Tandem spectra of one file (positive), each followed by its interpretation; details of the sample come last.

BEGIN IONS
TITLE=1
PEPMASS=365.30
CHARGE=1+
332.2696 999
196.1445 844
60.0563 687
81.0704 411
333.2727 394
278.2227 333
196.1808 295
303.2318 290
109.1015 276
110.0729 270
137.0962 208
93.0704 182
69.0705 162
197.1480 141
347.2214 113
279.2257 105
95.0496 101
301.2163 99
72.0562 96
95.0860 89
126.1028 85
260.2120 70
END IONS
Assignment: Small ions: 137.0962 C9H13O+, 109.1015 C8H13+, 93.0704 C7H9+, 81.0704 C6H9+, 69.0705 C5H9+. It comes off at 261 s.

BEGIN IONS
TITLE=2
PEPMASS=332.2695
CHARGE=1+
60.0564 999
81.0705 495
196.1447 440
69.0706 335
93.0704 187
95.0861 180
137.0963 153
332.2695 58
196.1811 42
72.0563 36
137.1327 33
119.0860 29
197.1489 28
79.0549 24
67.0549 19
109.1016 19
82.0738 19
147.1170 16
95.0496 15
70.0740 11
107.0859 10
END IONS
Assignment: Small ions: 137.0963 C9H13O+, 95.0861 C7H11+, 93.0704 C7H9+, 81.0705 C6H9+. It comes off at 262 s.

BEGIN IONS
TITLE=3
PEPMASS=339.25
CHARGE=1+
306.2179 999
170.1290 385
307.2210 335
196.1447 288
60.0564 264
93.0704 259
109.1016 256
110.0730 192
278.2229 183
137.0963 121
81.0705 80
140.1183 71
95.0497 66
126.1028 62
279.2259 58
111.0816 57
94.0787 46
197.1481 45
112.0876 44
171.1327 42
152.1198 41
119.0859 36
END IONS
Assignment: Small ions: 170.1290 C8H16N3O+, 137.0963 C9H13O+, 109.1016 C8H13+, 93.0704 C7H9+, 81.0705 C6H9+. It comes off at 262 s.

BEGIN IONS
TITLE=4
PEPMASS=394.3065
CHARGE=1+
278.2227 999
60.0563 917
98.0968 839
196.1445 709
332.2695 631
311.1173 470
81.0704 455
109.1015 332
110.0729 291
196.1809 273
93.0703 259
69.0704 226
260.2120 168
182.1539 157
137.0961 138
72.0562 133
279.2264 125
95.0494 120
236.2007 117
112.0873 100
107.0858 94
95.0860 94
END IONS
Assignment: Small ions: 109.1015 C8H13+, 98.0968 C6H12N+, 93.0703 C7H9+, 81.0704 C6H9+, 69.0704 C5H9+. It comes off at 263 s.

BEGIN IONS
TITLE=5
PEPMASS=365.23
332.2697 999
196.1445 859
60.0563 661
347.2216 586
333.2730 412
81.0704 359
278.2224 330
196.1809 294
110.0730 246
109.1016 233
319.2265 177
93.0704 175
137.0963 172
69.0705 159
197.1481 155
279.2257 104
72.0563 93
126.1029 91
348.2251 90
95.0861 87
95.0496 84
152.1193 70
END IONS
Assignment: Small ions: 137.0963 C9H13O+, 109.1016 C8H13+, 93.0704 C7H9+, 81.0704 C6H9+, 69.0705 C5H9+. It comes off at 263 s.

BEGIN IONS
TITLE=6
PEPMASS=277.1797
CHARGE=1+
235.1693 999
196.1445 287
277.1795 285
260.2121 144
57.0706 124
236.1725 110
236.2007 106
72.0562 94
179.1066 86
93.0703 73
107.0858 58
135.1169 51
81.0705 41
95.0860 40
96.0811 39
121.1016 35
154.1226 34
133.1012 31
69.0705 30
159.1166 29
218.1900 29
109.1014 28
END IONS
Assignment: Small ions: 107.0858 C8H11+, 93.0703 C7H9+, 72.0562 C2H6N3+. It comes off at 263 s.

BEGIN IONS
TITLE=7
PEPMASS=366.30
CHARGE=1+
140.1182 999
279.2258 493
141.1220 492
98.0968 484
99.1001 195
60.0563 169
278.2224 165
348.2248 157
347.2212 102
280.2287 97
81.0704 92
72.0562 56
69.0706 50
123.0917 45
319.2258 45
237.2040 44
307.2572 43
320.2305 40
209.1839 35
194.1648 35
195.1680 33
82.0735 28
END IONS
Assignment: Small ions: 140.1182 C7H14N3+, 98.0968 C6H12N+, 81.0704 C6H9+, 72.0562 C2H6N3+. It comes off at 265 s.

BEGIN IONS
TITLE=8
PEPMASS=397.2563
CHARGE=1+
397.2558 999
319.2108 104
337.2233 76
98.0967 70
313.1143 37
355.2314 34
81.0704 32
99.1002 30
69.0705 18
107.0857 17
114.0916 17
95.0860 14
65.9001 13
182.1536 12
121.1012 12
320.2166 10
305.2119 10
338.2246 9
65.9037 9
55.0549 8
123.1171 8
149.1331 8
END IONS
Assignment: Small ions: 114.0916 C6H12NO+, 107.0857 C8H11+, 98.0967 C6H12N+, 81.0704 C6H9+, 69.0705 C5H9+. It comes off at 266 s.

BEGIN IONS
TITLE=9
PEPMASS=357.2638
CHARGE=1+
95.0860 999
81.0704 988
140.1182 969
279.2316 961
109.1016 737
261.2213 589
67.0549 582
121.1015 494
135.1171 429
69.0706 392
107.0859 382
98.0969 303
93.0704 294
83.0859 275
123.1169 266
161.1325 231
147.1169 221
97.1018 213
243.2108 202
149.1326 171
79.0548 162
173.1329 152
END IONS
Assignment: Small ions: 140.1182 C7H14N3+, 109.1016 C8H13+, 95.0860 C7H11+, 81.0704 C6H9+, 67.0549 C5H7+. It comes off at 266 s.

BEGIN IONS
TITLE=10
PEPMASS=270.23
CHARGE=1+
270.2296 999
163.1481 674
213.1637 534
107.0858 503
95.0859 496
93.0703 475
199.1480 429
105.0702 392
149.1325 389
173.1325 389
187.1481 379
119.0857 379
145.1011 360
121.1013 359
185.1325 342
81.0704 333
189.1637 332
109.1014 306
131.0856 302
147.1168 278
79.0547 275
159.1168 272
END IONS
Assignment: Unassigned. It comes off at 268 s.

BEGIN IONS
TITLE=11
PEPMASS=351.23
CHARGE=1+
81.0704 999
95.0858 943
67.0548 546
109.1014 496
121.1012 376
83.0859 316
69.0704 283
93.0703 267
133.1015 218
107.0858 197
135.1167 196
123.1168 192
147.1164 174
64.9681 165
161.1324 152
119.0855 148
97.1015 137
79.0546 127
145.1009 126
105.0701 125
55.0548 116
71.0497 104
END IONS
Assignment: Small ions: 109.1014 C8H13+, 95.0858 C7H11+, 83.0859 C6H11+, 81.0704 C6H9+, 67.0548 C5H7+. It comes off at 270 s.

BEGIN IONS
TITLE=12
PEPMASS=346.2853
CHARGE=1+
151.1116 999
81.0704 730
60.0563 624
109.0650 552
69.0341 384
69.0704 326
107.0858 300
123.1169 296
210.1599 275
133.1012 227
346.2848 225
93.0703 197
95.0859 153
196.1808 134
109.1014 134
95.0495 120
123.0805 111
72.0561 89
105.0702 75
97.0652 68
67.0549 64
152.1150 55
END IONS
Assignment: Small ions: 151.1116 C10H15O+, 109.0650 C7H9O+, 81.0704 C6H9+, 69.0704 C5H9+, 69.0341 C4H5O+. It comes off at 273 s.

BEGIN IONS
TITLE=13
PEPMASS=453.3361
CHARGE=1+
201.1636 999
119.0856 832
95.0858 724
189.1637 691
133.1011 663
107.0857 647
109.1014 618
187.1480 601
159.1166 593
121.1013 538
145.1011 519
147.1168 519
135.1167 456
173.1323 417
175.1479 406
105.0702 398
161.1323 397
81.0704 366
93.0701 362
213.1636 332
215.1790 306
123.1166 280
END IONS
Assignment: Small ions: 159.1166 C12H15+, 119.0856 C9H11+, 109.1014 C8H13+, 107.0857 C8H11+, 95.0858 C7H11+. It comes off at 273 s.

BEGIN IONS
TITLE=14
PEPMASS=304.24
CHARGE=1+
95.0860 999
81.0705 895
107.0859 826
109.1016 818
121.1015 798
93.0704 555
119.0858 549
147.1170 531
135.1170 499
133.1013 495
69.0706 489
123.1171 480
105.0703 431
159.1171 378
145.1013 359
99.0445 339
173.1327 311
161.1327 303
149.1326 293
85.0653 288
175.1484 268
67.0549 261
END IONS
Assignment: Small ions: 109.1016 C8H13+, 107.0859 C8H11+, 95.0860 C7H11+, 93.0704 C7H9+, 81.0705 C6H9+. It comes off at 273 s.

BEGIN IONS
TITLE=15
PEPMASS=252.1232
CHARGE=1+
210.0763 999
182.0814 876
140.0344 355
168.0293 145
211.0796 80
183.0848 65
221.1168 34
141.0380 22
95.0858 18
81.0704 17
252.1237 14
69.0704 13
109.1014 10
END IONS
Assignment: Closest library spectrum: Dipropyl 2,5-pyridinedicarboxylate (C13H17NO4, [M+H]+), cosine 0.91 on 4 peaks; too weak to name it. Small ions: 140.0344 C6H6NO3+. It comes off at 273 s.

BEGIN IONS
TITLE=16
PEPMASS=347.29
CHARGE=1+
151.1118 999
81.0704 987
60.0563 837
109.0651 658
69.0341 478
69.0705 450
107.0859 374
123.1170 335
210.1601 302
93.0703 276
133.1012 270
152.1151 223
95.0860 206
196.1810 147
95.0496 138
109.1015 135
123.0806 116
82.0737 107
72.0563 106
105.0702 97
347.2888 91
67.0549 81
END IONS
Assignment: Small ions: 109.0651 C7H9O+, 107.0859 C8H11+, 81.0704 C6H9+, 69.0705 C5H9+, 69.0341 C4H5O+. It comes off at 274 s.

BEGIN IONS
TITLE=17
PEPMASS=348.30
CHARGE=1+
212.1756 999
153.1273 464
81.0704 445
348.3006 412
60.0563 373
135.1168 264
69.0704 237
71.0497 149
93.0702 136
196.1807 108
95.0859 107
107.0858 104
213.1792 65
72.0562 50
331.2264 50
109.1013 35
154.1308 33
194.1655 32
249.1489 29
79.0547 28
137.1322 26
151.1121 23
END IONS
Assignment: Small ions: 153.1273 C10H17O+, 93.0702 C7H9+, 81.0704 C6H9+, 71.0497 C4H7O+, 69.0704 C5H9+. It comes off at 276 s.

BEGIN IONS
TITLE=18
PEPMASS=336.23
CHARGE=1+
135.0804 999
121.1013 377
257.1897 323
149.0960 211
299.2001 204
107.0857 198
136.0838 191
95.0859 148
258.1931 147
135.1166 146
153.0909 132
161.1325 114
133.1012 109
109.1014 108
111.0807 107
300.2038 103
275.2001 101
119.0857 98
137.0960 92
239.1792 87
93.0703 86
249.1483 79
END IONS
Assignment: Small ions: 161.1325 C12H17+, 149.0960 C10H13O+, 135.0804 C9H11O+, 107.0857 C8H11+, 95.0859 C7H11+. It comes off at 276 s.

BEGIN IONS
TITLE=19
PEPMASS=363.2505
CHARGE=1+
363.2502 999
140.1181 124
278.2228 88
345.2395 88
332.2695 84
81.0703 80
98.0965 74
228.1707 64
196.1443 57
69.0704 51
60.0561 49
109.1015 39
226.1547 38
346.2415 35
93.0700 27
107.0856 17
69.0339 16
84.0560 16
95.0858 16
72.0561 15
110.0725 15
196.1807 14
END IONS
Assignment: Small ions: 140.1181 C7H14N3+, 109.1015 C8H13+, 98.0965 C6H12N+, 81.0703 C6H9+, 69.0704 C5H9+. It comes off at 277 s.

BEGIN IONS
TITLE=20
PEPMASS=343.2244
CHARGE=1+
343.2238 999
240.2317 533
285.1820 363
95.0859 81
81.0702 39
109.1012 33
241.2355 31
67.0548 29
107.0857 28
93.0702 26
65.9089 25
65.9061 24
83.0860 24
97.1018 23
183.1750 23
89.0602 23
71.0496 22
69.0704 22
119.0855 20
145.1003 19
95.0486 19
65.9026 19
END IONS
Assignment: Small ions: 109.1012 C8H13+, 107.0857 C8H11+, 95.0859 C7H11+, 81.0702 C6H9+, 67.0548 C5H7+. It comes off at 278 s.

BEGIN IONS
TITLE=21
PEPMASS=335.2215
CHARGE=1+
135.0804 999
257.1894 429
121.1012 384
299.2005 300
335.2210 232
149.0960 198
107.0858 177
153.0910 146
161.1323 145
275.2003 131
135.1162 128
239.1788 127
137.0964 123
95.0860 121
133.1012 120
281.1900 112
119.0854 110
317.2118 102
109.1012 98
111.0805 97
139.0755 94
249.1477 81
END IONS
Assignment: Small ions: 161.1323 C12H17+, 149.0960 C10H13O+, 137.0964 C9H13O+, 135.0804 C9H11O+, 107.0858 C8H11+. It comes off at 278 s.

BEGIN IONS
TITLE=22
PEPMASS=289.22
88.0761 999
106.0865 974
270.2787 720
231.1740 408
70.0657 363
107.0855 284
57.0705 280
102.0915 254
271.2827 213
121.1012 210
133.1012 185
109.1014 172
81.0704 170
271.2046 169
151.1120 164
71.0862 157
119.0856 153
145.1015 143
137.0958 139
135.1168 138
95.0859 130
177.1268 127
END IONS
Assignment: Small ions: 106.0865 C4H12NO2+, 88.0761 C4H10NO+, 81.0704 C6H9+, 70.0657 C4H8N+, 57.0705 C4H9+. It comes off at 280 s.

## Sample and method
Species: Euphorbiaceae
Acquired on: Q-Exactive Plus
Preparation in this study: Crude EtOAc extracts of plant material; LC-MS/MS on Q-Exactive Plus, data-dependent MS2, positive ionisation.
Sample: setting: New Caledonia; extract: ethyl acetate; material: plant crude extract; method: Q-Exactive Plus, ddMS2, positive mode
Title: New Caledonian Euphorbiaceae part2
MassIVE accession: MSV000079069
